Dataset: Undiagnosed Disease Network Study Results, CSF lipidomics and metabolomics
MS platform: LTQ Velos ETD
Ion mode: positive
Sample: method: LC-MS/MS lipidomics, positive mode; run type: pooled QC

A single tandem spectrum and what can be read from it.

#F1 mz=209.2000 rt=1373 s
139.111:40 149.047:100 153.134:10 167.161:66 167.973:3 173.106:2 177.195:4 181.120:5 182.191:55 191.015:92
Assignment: Likely siloxane background ion.
